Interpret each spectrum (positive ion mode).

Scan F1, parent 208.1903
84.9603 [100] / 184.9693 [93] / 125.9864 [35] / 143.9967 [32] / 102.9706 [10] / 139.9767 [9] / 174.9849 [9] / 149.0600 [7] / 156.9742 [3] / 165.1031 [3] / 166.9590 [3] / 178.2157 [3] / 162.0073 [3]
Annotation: Likely inorganic or metal-containing ion. Estimated probability 0.80. RT = 6.0 min

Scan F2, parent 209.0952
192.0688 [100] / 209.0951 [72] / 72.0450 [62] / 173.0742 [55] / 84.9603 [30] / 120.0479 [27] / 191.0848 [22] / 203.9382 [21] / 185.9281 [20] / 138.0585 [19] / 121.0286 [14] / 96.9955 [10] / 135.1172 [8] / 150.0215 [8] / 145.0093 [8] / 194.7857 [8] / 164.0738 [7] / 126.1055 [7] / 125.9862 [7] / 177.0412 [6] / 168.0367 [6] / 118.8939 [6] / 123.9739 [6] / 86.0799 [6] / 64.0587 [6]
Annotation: Mass differences fit NH3 to 192.0688, H2O to 191.0848, 2 H2O to 173.0742. Formula candidates: C7H17N2O3S+ (score 0.86, explains 53%). The first would be C7H16N2O3S as [M+H]+. If C7H17N2O3S+: peaks explained: 192.0688 C7H14NO3S+, 191.0848 C7H15N2O2S+, 173.0742 C7H13N2OS+, 164.0738 C6H14NO2S+, 150.0215 C4H8NO3S+, 138.0585 C4H12NO2S+, 120.0479 C4H10NOS+, 96.9955 CH5O3S+, 72.0450 C3H6NO+. RT = 6.0 min

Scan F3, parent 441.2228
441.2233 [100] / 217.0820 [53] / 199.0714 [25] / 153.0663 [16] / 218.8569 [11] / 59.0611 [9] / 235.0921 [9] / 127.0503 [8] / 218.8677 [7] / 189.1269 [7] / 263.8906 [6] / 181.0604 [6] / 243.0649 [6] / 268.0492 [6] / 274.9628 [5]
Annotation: Fragments with one fitting formula: 153.0663 C7H9N2O2+, 127.0503 C5H7N2O2+, 59.0611 C2H7N2+. RT = 6.0 min

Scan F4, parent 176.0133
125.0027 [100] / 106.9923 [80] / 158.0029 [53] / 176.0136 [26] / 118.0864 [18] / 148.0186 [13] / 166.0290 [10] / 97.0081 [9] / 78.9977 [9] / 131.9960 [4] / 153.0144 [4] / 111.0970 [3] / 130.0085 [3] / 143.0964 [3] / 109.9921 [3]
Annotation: Mass differences fit H2O to 158.0029, CO to 148.0186. RT = 6.1 min

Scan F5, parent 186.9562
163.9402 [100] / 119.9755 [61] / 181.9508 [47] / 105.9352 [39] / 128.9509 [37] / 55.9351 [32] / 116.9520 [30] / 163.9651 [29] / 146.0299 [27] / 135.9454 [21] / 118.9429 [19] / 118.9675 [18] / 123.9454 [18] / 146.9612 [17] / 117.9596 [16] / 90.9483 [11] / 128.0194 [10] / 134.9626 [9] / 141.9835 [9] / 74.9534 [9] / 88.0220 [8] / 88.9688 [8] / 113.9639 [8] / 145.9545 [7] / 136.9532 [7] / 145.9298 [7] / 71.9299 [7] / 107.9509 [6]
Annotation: Likely inorganic or metal-containing ion. Estimated probability 0.80. RT = 6.1 min

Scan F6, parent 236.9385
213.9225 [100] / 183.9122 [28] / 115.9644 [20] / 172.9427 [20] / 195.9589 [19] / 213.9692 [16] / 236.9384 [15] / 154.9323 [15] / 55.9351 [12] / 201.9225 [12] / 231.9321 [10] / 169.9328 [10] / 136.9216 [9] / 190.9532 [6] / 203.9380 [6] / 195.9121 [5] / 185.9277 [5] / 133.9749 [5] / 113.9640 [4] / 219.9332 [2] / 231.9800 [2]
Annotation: Likely inorganic or metal-containing ion. Estimated probability 0.80. RT = 6.1 min

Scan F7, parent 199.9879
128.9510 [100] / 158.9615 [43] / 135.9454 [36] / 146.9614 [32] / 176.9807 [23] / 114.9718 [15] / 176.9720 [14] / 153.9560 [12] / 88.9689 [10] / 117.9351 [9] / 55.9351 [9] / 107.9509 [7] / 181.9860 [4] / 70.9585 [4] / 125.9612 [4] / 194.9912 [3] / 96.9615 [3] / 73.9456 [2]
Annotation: Likely inorganic or metal-containing ion. Estimated probability 0.80. RT = 6.1 min

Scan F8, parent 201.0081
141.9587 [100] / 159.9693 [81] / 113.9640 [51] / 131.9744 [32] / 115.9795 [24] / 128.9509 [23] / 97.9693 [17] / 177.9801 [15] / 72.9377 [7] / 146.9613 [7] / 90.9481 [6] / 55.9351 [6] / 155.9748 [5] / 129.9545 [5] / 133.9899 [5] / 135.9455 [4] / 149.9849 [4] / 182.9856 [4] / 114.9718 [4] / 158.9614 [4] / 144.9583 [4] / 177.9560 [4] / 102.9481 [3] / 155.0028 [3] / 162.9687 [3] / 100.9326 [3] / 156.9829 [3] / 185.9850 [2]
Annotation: Likely inorganic or metal-containing ion. Estimated probability 0.80. RT = 6.1 min

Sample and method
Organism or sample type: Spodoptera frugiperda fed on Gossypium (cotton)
Acquired on: Q Exactive
Preparation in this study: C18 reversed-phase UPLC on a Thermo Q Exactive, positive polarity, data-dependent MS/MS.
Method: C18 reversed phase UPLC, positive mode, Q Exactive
Material: larval faeces
Project: Massive Cotton pos gutcontent faeces
